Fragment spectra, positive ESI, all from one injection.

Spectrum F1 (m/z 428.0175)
428.017[100%] [C17H15N3NaO3S3+ (precursor)] / 387.081[32%] / 352.019[24%] [C15H11N3NaO2S2+ (loss of C2H4OS)] / 410.007[8%] [C17H13N3NaO2S3+ (loss of H2O)] / 310.992[6%] [C13H8N2NaO2S2+ (loss of C4H7NOS)] / 258.996[5%] / 400.023[4%] [C16H15N3NaO2S3+ (loss of CO)] / 123.080[3%] [C8H11O+] / 394.027[3%] [C17H13N3NaO3S2+ (loss of H2S)] / 329.003[2%] [C13H10N2NaO3S2+ (loss of C4H5NS)] / 410.987[2%] / 337.895[2%] / 91.869[2%] / 336.303[2%] / 146.871[2%]
What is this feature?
C17H15N3NaO3S3+; most likely C17H15N3O3S3 as [M+Na]+. No structure assigned. This ion alone may not settle the call. RT 7.1 min.

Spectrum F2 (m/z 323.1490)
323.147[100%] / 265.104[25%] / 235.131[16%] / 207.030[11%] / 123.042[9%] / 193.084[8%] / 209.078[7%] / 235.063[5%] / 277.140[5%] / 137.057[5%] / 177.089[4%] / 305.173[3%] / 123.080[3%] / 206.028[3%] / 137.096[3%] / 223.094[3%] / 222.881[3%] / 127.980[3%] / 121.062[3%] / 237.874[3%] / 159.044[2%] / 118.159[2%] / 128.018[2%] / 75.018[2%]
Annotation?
Low-mass fragments fit 137.096 C9H13O+, 123.080 C8H11O+. RT 7.1 min.

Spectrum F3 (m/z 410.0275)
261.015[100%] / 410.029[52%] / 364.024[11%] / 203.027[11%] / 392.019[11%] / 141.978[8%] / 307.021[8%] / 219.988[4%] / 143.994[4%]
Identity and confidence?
Formula candidates: C15H12N3O9S+ 0.13. RT 7.3 min.

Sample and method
Organism or sample type: Escherichia coli
Instrument: Q Exactive
Preparation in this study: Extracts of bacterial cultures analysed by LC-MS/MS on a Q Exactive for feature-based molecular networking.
Strain: Nissle
Title: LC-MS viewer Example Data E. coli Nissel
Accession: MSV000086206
